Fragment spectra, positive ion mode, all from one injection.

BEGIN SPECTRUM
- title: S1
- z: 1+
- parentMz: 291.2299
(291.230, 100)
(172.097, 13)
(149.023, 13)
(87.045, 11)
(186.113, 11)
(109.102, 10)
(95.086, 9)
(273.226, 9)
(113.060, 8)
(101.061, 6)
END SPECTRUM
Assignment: Tentative composition C17H32NaO2+. Another ion of the same compound would help confirm this. RT 5.5 min.

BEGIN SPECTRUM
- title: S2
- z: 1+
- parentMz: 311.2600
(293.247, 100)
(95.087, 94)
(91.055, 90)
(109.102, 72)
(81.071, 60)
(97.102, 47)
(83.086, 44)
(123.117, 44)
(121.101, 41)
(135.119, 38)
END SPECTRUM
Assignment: The ion is C19H35O3+. RT 5.5 min.

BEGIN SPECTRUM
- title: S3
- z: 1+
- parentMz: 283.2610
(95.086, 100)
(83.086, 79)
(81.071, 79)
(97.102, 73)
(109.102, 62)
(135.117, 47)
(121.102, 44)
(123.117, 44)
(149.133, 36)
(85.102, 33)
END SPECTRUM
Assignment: Fragments with one fitting formula: 83.086 C6H11+, 81.071 C6H9+. RT 5.5 min.

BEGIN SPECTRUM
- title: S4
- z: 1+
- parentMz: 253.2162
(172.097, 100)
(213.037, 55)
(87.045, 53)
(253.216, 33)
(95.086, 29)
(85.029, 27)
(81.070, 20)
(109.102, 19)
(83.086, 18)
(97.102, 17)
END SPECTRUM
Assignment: The ion is C16H29O2+. RT 5.5 min.
Peak formulas, by exact mass: 253.216 C16H29O2+ (precursor); 109.102 C8H13+; 97.102 C7H13+; 95.086 C7H11+; 87.045 C4H7O2+; 85.029 C4H5O2+; 83.086 C6H11+; 81.070 C6H9+

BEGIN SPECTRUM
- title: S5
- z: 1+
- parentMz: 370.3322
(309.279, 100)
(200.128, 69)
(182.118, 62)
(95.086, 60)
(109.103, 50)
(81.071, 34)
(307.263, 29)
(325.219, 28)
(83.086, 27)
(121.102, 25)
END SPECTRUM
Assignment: Tentative composition C22H44NO3+. RT 5.6 min.

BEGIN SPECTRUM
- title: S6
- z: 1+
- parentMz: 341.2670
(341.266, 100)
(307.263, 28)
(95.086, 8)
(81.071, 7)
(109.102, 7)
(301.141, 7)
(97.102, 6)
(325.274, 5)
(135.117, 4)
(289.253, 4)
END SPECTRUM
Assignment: Tentative composition C18H38NaO4+. Another ion of the same compound would help confirm this. RT 5.6 min.

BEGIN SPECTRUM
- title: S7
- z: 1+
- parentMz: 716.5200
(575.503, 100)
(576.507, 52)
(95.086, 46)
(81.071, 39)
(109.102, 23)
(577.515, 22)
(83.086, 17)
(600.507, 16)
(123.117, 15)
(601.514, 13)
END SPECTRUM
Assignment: The ion is C39H75NO8P+. Likely class: Glycerophospholipids. RT 5.6 min.
Peak formulas, by exact mass: 123.117 C9H15+; 109.102 C8H13+; 95.086 C7H11+; 83.086 C6H11+; 81.071 C6H9+

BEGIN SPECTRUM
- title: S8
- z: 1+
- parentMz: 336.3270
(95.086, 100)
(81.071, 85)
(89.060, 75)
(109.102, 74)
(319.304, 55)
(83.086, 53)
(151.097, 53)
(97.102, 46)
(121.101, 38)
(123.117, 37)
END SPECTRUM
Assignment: Tentative composition C22H42NO+. RT 5.6 min.
Peak formulas, by exact mass: 123.117 C9H15+; 121.101 C9H13+; 109.102 C8H13+; 97.102 C7H13+; 95.086 C7H11+; 83.086 C6H11+; 81.071 C6H9+

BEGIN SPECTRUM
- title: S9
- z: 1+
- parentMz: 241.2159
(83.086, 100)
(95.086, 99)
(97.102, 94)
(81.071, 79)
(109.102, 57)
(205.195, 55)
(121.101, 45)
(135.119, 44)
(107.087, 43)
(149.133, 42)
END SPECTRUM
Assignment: Likely formula C15H28O2 ([M+H]+, ion C15H29O2+). RT 5.6 min.
Peak formulas, by exact mass: 205.195 C15H25+ loss of 2 H2O; 121.101 C9H13+; 109.102 C8H13+; 97.102 C7H13+; 95.086 C7H11+; 83.086 C6H11+; 81.071 C6H9+

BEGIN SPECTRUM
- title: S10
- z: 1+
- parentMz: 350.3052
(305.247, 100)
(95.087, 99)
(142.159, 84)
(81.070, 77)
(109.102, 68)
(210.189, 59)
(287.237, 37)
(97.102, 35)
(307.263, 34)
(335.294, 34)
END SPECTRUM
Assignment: The ion is C22H40NO2+. RT 5.6 min.

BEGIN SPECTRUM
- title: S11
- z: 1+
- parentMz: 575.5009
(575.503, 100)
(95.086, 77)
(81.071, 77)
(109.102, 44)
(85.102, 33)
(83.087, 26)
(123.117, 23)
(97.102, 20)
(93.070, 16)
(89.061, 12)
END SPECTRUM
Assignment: Fragments with one fitting formula: 123.117 C9H15+, 109.102 C8H13+, 97.102 C7H13+, 95.086 C7H11+, 93.070 C7H9+, 85.102 C6H13+, 81.071 C6H9+. RT 5.6 min.

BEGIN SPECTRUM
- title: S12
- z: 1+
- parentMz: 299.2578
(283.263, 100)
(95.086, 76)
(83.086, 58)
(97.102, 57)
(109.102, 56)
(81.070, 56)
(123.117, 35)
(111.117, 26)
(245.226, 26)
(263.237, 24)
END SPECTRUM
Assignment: Likely formula C18H34O3 ([M+H]+, ion C18H35O3+). RT 5.6 min.
Possible structures for C18H34O3 [M+H]+ (probability): FA 18:1+1O, CCCCCCCCC1OC1CCCCCCCC(=O)O: 0.30; 10-Oxooctadecanoic acid, CCCCCCCCC(=O)CCCCCCCCC(=O)O: 0.05; 12-Oxooctadecanoic acid, CCCCCCC(=O)CCCCCCCCCCC(=O)O: 0.04; not listed: 0.61
Peak formulas, by exact mass: 123.117 C9H15+; 111.117 C8H15+; 109.102 C8H13+; 97.102 C7H13+; 95.086 C7H11+; 83.086 C6H11+; 81.070 C6H9+

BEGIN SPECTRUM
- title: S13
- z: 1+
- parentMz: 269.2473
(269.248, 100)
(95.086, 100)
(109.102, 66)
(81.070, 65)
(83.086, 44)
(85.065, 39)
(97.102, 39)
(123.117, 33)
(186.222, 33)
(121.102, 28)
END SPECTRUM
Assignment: Likely formula C17H32O2 ([M+H]+, ion C17H33O2+). RT 5.6 min.
Peak formulas, by exact mass: 269.248 C17H33O2+ (precursor); 123.117 C9H15+; 121.102 C9H13+; 109.102 C8H13+; 97.102 C7H13+; 95.086 C7H11+; 85.065 C5H9O+; 83.086 C6H11+; 81.070 C6H9+

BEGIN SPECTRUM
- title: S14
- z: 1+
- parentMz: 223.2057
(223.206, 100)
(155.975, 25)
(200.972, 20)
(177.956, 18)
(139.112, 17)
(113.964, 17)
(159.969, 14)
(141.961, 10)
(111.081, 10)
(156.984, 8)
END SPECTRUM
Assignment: Likely formula C15H26O ([M+H]+, ion C15H27O+). RT 5.6 min.

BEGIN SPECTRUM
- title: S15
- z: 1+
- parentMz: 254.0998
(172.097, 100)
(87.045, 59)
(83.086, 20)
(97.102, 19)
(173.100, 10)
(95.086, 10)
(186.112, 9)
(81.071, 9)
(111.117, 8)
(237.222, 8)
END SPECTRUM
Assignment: [M+Na]+ of C10H17NO5; a weak lead is 2-[acetyl(2-acetyloxyethyl)amino]ethyl acetate, CC(=O)OCCN(CCOC(C)=O)C(C)=O or something close to it. RT 5.6 min.
Possible structures for C10H17NO5 [M+Na]+ (probability): 2-[acetyl(2-acetyloxyethyl)amino]ethyl acetate, CC(=O)OCCN(CCOC(C)=O)C(C)=O: 0.38; not listed: 0.62
Peak formulas, by exact mass: 186.112 C9H16NO3+ loss of CHNaO2; 172.097 C8H14NO3+ loss of C2H3NaO2; 111.117 C8H15+; 97.102 C7H13+; 95.086 C7H11+; 87.045 C4H7O2+; 83.086 C6H11+

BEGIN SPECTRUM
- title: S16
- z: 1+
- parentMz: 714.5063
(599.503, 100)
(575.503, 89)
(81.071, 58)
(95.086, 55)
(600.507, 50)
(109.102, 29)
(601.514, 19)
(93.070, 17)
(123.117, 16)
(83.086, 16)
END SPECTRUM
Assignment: Tentative composition C39H73NO8P+. RT 5.6 min.

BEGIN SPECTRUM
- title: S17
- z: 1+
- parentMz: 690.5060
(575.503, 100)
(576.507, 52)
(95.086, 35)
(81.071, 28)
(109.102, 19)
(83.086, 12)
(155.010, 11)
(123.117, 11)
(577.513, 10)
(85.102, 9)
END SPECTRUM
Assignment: The ion is C37H73NO8P+. RT 5.7 min.

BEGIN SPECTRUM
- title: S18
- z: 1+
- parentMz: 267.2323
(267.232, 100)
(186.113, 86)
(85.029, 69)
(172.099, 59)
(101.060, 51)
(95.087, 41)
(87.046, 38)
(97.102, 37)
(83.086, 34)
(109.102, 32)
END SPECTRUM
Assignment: The ion is C17H31O2+. RT 5.7 min.
Peak formulas, by exact mass: 267.232 C17H31O2+ (precursor); 109.102 C8H13+; 101.060 C5H9O2+; 97.102 C7H13+; 85.029 C4H5O2+; 83.086 C6H11+

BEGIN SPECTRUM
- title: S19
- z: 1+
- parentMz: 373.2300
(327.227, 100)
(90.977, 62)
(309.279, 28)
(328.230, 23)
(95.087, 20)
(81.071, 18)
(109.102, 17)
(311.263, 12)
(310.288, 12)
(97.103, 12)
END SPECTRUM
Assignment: Fragments with one fitting formula: 109.102 C8H13+, 81.071 C6H9+. RT 5.7 min.

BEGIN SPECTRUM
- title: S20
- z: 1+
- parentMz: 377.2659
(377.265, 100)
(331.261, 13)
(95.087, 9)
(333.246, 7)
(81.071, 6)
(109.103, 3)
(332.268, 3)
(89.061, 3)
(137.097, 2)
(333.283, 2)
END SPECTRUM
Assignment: Neutral losses: CH2O2 to 331.261. Fragments with one fitting formula: 137.097 C9H13O+. RT 5.7 min.

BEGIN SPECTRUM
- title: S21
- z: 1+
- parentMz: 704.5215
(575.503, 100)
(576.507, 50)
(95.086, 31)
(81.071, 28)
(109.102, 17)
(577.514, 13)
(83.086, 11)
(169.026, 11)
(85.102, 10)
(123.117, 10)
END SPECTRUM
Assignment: The ion is C38H75NO8P+. Likely class: Glycerophospholipids. RT 5.7 min.
Peak formulas, by exact mass: 169.026 C4H10O5P+; 123.117 C9H15+; 109.102 C8H13+; 95.086 C7H11+; 85.102 C6H13+; 83.086 C6H11+; 81.071 C6H9+

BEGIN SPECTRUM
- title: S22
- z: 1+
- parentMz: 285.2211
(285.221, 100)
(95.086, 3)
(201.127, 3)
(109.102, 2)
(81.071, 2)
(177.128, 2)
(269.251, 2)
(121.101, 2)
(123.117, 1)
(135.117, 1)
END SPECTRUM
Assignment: The ion is C20H29O+. RT 5.7 min.

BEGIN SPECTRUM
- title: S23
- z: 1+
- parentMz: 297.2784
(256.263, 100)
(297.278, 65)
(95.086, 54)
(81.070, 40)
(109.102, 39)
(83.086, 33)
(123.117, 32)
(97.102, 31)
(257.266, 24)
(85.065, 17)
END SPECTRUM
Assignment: Fragments with one fitting formula: 123.117 C9H15+, 109.102 C8H13+, 97.102 C7H13+, 95.086 C7H11+, 85.065 C5H9O+, 83.086 C6H11+, 81.070 C6H9+. RT 5.7 min.

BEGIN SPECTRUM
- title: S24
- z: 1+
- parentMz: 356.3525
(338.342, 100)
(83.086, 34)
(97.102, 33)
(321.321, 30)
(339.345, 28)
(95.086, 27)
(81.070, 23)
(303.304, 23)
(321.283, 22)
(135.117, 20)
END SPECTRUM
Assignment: Likely formula C22H45NO2 ([M+H]+, ion C22H46NO2+). Likely class: Fatty Acyls. RT 5.7 min.
Peak formulas, by exact mass: 135.117 C10H15+; 97.102 C7H13+; 95.086 C7H11+; 83.086 C6H11+; 81.070 C6H9+

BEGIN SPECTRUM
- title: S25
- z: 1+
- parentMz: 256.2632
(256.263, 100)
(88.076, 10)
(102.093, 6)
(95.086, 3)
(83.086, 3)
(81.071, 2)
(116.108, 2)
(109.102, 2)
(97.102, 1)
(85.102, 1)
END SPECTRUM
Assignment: Likely formula C16H33NO ([M+H]+, ion C16H34NO+). This scan alone may not settle the call. RT 5.7 min.
Peak formulas, by exact mass: 256.263 C16H34NO+ (precursor); 116.108 C6H14NO+; 109.102 C8H13+; 97.102 C7H13+; 95.086 C7H11+; 88.076 C4H10NO+; 85.102 C6H13+; 83.086 C6H11+; 81.071 C6H9+

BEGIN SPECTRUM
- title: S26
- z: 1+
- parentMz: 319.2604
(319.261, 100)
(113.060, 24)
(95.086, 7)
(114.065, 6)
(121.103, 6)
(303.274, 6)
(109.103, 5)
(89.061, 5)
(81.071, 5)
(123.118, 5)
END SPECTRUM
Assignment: Likely formula C19H36O2 ([M+Na]+, ion C19H36NaO2+). RT 5.7 min.
Peak formulas, by exact mass: 319.261 C19H36NaO2+ (precursor); 113.060 C6H9O2+; 95.086 C7H11+

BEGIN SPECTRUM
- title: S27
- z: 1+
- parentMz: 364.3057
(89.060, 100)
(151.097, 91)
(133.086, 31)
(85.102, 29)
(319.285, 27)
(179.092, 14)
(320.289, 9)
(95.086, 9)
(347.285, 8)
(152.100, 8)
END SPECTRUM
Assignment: [M+NH4]+ of C19H38O5; a weak lead is 2-[2-(2-dodecoxyethoxy)ethoxy]ethyl formate, CCCCCCCCCCCCOCCOCCOCCOC=O or something close to it. RT 5.7 min.
Possible structures for C19H38O5 [M+NH4]+ (probability): 2-[2-(2-dodecoxyethoxy)ethoxy]ethyl formate, CCCCCCCCCCCCOCCOCCOCCOC=O: 0.60; not listed: 0.40
Peak formulas, by exact mass: 319.285 C18H39O4+ loss of CH3NO; 179.092 C7H15O5+; 151.097 C6H15O4+; 95.086 C7H11+; 85.102 C6H13+

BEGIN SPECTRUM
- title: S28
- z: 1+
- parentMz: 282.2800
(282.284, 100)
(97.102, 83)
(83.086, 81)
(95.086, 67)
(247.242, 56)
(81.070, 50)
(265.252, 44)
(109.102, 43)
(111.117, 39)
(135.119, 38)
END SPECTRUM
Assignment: Fragments with one fitting formula: 111.117 C8H15+, 109.102 C8H13+, 97.102 C7H13+, 95.086 C7H11+, 83.086 C6H11+, 81.070 C6H9+. Ranked ion formulas (unconfirmed): C18H36NO+ 0.47. RT 5.7 min.

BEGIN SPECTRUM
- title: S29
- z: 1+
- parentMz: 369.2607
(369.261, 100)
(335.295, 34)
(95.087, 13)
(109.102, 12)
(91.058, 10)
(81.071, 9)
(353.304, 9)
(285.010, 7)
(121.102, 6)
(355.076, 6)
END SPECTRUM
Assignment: Tentative composition C19H38NaO5+. Another ion of the same compound would help confirm this. RT 5.8 min.

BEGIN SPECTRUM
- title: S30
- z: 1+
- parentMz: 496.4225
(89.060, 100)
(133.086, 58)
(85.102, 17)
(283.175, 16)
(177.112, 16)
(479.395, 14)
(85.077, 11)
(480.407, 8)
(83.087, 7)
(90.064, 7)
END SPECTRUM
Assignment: Likely formula C26H54O7 ([M+NH4]+, ion C26H58NO7+). This scan alone may not settle the call. RT 5.8 min.
Possible structures for C26H54O7 [M+NH4]+ (probability): 3,6,9,12,15,18-Hexaoxadotriacontan-1-ol, CCCCCCCCCCCCCCOCCOCCOCCOCCOCCOCCO: 0.28; CCCCCCCCCCCCC(C)OCCOCCOCCOCCOCCOCCO (in silico): 0.05; not listed: 0.67
Peak formulas, by exact mass: 479.395 C26H55O7+ loss of NH3; 85.102 C6H13+; 83.087 C6H11+

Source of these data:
Mass spectrometer: Q-Exactive
Study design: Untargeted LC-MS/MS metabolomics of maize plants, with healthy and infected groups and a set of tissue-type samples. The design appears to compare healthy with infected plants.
Run type: blank
Method: Q-Exactive LC-MS/MS
Study: 3D-Maize I
Tags: Maize, Metabolomics, LC-MS/MS
